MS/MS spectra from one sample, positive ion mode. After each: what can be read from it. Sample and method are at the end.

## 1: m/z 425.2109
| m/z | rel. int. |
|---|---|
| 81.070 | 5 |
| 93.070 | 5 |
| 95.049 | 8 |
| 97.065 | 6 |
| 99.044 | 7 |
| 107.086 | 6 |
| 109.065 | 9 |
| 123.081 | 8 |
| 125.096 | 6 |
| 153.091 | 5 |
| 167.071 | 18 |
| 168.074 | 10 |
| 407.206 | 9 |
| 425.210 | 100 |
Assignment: Low-mass fragments fit 107.086 C8H11+, 81.070 C6H9+. Candidate ion formulas, none certain: C17H33N2O10+ (score 0.09, explains 100%). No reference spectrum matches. Retention 2.1 min.

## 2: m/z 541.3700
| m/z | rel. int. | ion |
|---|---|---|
| 67.055 | 44 | C5H7+ |
| 81.070 | 42 | C6H9+ |
| 93.070 | 41 | C7H9+ |
| 95.086 | 46 | C7H11+ |
| 97.101 | 59 | C7H13+ |
| 107.086 | 58 | C8H11+ |
| 109.101 | 75 | C8H13+ |
| 121.101 | 33 |  |
| 125.096 | 100 |  |
| 127.112 | 48 | C8H15O+ |
| 143.107 | 36 | C8H15O2+ |
| 155.107 | 38 | C9H15O2+ |
| 189.113 | 48 | C9H17O4+ |
| 227.128 | 45 | C12H19O4+ |
Assignment: Tentative composition C30H53O8+. Confidence 0.56. Retention 3.8 min.

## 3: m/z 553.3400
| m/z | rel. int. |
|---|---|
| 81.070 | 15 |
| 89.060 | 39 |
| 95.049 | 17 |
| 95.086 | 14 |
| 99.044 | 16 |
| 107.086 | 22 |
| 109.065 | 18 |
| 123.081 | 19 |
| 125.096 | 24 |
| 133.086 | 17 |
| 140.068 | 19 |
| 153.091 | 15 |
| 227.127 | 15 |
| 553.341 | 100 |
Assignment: Low-mass fragments fit 95.086 C7H11+, 89.060 C4H9O2+, 81.070 C6H9+. Possible markers: 89.060 (polyethylene glycol unit). No confident formula. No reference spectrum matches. Retention 2.7 min.

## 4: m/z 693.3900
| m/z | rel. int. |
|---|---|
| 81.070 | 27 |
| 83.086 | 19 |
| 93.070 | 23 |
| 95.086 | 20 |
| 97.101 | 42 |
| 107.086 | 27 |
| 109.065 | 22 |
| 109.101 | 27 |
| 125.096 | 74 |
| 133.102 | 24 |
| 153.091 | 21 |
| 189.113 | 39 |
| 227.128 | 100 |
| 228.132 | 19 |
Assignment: Low-mass fragments fit 109.101 C8H13+, 107.086 C8H11+, 97.101 C7H13+, 95.086 C7H11+, 93.070 C7H9+, 83.086 C6H11+, 81.070 C6H9+. No confident formula. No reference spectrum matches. Retention 3.5 min.

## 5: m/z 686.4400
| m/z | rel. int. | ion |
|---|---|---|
| 81.070 | 68 | C6H9+ |
| 89.060 | 61 | C4H9O2+ |
| 93.070 | 65 | C7H9+ |
| 95.049 | 53 | C6H7O+ |
| 95.086 | 81 | C7H11+ |
| 99.044 | 53 | C5H7O2+ |
| 107.086 | 86 | C8H11+ |
| 109.101 | 64 | C8H13+ |
| 121.102 | 50 |  |
| 125.096 | 100 |  |
| 133.101 | 51 |  |
| 149.096 | 52 |  |
| 151.112 | 59 | C10H15O+ |
| 227.128 | 51 | C12H19O4+ |
Assignment: Tentative composition C36H64NO11+. The call may need more than this one scan. Confidence 0.61. Retention 4.1 min.

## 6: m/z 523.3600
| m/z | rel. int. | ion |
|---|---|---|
| 67.055 | 49 | C5H7+ |
| 81.070 | 82 | C6H9+ |
| 83.086 | 50 | C6H11+ |
| 93.070 | 72 | C7H9+ |
| 95.086 | 78 | C7H11+ |
| 99.081 | 51 | C6H11O+ |
| 107.086 | 96 | C8H11+ |
| 109.101 | 90 | C8H13+ |
| 111.081 | 52 | C7H11O+ |
| 121.101 | 66 |  |
| 125.096 | 100 |  |
| 127.112 | 66 | C8H15O+ |
| 133.101 | 64 |  |
| 151.112 | 50 | C10H15O+ |
Assignment: Tentative composition C30H51O7+. Confidence 0.73. Retention 4.1 min.

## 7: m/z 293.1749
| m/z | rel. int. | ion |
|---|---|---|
| 71.050 | 63 | C4H7O+ |
| 81.070 | 55 | C6H9+ |
| 95.086 | 44 | C7H11+ |
| 99.044 | 89 | C5H7O2+ |
| 107.086 | 67 | C8H11+ |
| 109.065 | 63 | C7H9O+ |
| 109.101 | 45 | C8H13+ |
| 123.081 | 76 |  |
| 125.096 | 91 |  |
| 127.112 | 100 | C8H15O+ |
| 133.101 | 44 |  |
| 149.096 | 58 |  |
| 155.107 | 56 | C9H15O2+ |
| 189.128 | 42 | C13H17O+ |
Assignment: Ion formula C17H25O4+; adduct and structure open. This scan alone may not settle the call. Confidence 0.96. Retention 2.2 min.

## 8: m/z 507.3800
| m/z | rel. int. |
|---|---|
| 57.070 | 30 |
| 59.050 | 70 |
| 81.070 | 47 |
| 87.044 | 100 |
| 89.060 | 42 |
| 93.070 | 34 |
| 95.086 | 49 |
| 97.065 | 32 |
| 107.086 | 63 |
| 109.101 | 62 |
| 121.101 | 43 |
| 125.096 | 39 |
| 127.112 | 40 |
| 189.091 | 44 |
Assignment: Low-mass fragments fit 109.101 C8H13+, 107.086 C8H11+, 95.086 C7H11+, 93.070 C7H9+, 89.060 C4H9O2+, 87.044 C4H7O2+, 81.070 C6H9+, 59.050 C3H7O+, 57.070 C4H9+. Possible markers: 89.060 (polyethylene glycol unit). Candidate ion formulas, none certain: C27H56O6P+ (score 0.23, explains 100%). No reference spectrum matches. Retention 4.9 min.

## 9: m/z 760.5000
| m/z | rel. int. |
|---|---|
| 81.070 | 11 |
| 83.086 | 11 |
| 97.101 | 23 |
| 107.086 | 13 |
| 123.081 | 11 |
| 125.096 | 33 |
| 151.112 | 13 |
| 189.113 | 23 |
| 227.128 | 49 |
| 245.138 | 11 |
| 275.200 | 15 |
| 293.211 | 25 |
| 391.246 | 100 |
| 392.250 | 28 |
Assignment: Low-mass fragments fit 107.086 C8H11+, 97.101 C7H13+, 83.086 C6H11+, 81.070 C6H9+. No confident formula. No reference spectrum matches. Retention 4.0 min.

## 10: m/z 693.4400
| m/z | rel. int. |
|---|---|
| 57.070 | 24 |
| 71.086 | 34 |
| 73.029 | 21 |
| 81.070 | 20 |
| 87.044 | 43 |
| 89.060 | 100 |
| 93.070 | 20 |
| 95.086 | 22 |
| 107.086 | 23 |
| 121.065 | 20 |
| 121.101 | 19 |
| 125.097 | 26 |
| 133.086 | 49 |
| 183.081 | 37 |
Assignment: Low-mass fragments fit 107.086 C8H11+, 95.086 C7H11+, 93.070 C7H9+, 89.060 C4H9O2+, 87.044 C4H7O2+, 81.070 C6H9+, 73.029 C3H5O2+, 71.086 C5H11+, 57.070 C4H9+. Possible markers: 89.060 (polyethylene glycol unit). No confident formula. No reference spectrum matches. Retention 4.2 min.

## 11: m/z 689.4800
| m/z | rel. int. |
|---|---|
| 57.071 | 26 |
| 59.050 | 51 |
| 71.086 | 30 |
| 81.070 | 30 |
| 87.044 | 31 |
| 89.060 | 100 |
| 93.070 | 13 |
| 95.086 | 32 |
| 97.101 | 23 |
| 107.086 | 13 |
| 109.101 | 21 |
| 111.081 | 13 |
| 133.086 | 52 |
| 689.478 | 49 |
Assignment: Low-mass fragments fit 97.101 C7H13+, 95.086 C7H11+, 93.070 C7H9+, 89.060 C4H9O2+, 87.044 C4H7O2+, 81.070 C6H9+, 71.086 C5H11+, 59.050 C3H7O+, 57.071 C4H9+. Possible markers: 89.060 (polyethylene glycol unit). No confident formula. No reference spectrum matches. Retention 5.2 min.

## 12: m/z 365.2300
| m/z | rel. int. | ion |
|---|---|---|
| 81.070 | 37 | C6H9+ |
| 93.070 | 36 | C7H9+ |
| 95.086 | 44 | C7H11+ |
| 99.044 | 35 | C5H7O2+ |
| 107.086 | 37 | C8H11+ |
| 109.065 | 28 | C7H9O+ |
| 109.101 | 29 | C8H13+ |
| 119.086 | 28 | C9H11+ |
| 121.101 | 34 |  |
| 123.081 | 34 |  |
| 125.096 | 36 |  |
| 139.112 | 30 | C9H15O+ |
| 293.211 | 41 | C18H29O3+ loss of C3H4O2 |
| 365.232 | 100 | C21H33O5+ precursor |
Assignment: Tentative composition C21H33O5+. Confidence 0.72. Retention 2.8 min.

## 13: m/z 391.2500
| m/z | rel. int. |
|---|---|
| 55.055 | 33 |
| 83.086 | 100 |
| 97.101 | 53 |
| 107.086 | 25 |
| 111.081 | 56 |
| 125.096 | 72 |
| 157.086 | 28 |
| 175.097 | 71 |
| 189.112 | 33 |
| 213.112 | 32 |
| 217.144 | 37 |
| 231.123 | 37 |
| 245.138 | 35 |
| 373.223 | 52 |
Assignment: Candidate ion formulas, none certain: C24H31N4O+ (score 0.59, explains 86%); C23H35O5+ (score 0.29, explains 90%); C20H39O5S+ (score 0.11, explains 90%). If right, neutral C24H30N4O, [M+H]+. Assuming C24H31N4O+: peaks explained: 245.138 C13H17N4O+, 231.123 C12H15N4O+, 217.144 C12H17N4+, 213.112 C12H13N4+, 189.112 C10H13N4+, 175.097 C9H11N4+, 111.081 C7H11O+, 107.086 C8H11+, 97.101 C7H13+, 83.086 C6H11+, 55.055 C4H7+. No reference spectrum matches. Retention 2.7 min.

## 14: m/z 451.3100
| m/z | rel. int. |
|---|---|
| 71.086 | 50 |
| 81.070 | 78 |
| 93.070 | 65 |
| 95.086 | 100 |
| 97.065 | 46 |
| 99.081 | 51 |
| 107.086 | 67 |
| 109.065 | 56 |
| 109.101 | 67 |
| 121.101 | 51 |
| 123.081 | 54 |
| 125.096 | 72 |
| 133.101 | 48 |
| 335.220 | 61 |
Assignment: Low-mass fragments fit 109.101 C8H13+, 107.086 C8H11+, 95.086 C7H11+, 93.070 C7H9+, 81.070 C6H9+, 71.086 C5H11+. No confident formula. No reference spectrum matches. Retention 4.0 min.

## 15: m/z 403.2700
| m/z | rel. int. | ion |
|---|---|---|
| 67.055 | 40 | C5H7+ |
| 81.070 | 31 | C6H9+ |
| 93.070 | 30 | C7H9+ |
| 95.086 | 74 | C7H11+ |
| 107.086 | 37 | C8H11+ |
| 109.101 | 88 | C8H13+ |
| 125.096 | 52 |  |
| 151.112 | 27 | C10H15O+ |
| 155.107 | 34 | C9H15O2+ |
| 173.118 | 46 | C9H17O3+ |
| 189.112 | 29 | C9H17O4+ |
| 227.128 | 33 | C12H19O4+ |
| 229.144 | 100 | C12H21O4+ |
| 293.211 | 35 | C18H29O3+ |
Assignment: Ion C21H39O7+, likely [M+H]+ of C21H38O7; structure open. Confidence 0.77. Retention 3.0 min.

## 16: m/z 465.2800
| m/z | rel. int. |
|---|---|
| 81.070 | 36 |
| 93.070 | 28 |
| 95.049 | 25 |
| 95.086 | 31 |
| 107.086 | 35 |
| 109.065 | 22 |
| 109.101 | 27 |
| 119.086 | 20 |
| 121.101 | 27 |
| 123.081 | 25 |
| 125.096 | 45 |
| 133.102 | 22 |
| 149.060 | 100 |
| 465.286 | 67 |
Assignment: Low-mass fragments fit 119.086 C9H11+, 109.101 C8H13+, 107.086 C8H11+, 95.086 C7H11+, 93.070 C7H9+, 81.070 C6H9+. No confident formula. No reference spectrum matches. Retention 3.7 min.

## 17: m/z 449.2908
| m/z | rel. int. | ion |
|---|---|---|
| 81.070 | 2 |  |
| 93.070 | 2 |  |
| 95.086 | 4 |  |
| 105.034 | 40 | C7H5O+ |
| 106.037 | 4 |  |
| 109.101 | 2 |  |
| 125.096 | 2 |  |
| 149.060 | 100 | C9H9O2+ |
| 150.063 | 14 |  |
| 163.076 | 88 | C10H11O2+ |
| 164.079 | 14 |  |
| 193.086 | 2 |  |
| 333.205 | 4 | C18H30NaO4+ |
| 449.289 | 31 | C24H42NaO6+ precursor |
Assignment: Tentative composition C24H42NaO6+. Confidence 0.56. Retention 4.2 min.

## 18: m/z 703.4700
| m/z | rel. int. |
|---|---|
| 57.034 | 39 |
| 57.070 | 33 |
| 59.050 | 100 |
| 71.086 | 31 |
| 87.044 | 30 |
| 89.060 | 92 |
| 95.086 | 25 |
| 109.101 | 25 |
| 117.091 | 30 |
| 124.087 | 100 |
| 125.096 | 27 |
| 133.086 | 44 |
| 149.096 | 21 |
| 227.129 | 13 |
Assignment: Low-mass fragments fit 89.060 C4H9O2+, 87.044 C4H7O2+, 71.086 C5H11+, 59.050 C3H7O+, 57.070 C4H9+, 57.034 C3H5O+. Possible markers: 89.060 (polyethylene glycol unit). No confident formula. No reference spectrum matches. Retention 5.0 min.

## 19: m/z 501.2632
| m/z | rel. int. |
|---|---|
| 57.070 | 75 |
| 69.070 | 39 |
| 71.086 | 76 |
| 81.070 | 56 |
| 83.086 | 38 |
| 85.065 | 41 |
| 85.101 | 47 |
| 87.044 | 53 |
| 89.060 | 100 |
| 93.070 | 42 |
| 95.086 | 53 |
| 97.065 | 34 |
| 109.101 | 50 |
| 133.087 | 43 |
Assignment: Low-mass fragments fit 109.101 C8H13+, 95.086 C7H11+, 93.070 C7H9+, 89.060 C4H9O2+, 87.044 C4H7O2+, 85.101 C6H13+, 83.086 C6H11+, 81.070 C6H9+, 71.086 C5H11+, 69.070 C5H9+, 57.070 C4H9+. Possible markers: 89.060 (polyethylene glycol unit). No confident formula. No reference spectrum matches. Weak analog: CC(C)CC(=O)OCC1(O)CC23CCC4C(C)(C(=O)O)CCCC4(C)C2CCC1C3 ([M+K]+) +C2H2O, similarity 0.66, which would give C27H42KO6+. Retention 4.6 min.

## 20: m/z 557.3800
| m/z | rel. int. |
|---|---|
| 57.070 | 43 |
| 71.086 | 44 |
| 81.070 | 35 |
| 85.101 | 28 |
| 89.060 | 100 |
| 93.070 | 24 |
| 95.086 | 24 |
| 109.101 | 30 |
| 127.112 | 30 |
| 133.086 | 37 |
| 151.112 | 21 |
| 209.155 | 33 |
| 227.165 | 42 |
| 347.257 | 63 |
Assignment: Low-mass fragments fit 95.086 C7H11+, 93.070 C7H9+, 89.060 C4H9O2+, 85.101 C6H13+, 81.070 C6H9+, 71.086 C5H11+, 57.070 C4H9+. Possible markers: 89.060 (polyethylene glycol unit). Candidate ion formulas, none certain: C29H53N2O8+ (score 0.09, explains 100%). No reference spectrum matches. Retention 5.2 min.

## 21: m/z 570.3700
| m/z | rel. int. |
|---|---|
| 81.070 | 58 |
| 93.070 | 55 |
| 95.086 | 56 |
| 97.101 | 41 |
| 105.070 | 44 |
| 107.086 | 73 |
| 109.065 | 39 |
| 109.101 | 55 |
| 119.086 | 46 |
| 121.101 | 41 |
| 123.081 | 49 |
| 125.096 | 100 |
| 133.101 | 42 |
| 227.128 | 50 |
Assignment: Low-mass fragments fit 119.086 C9H11+, 109.101 C8H13+, 107.086 C8H11+, 105.070 C8H9+, 97.101 C7H13+, 95.086 C7H11+, 93.070 C7H9+, 81.070 C6H9+. No confident formula. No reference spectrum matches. Retention 3.8 min.

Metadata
Species: Homo sapiens
Mass spectrometer: Q Exactive
Sample metadata: material: arm skin swab; extract: ethanol-water (9:1); method: C18 reverse phase, positive ESI, Q Exactive; time: day 7
Keywords: SEED, untargeted metabolomics, fecal
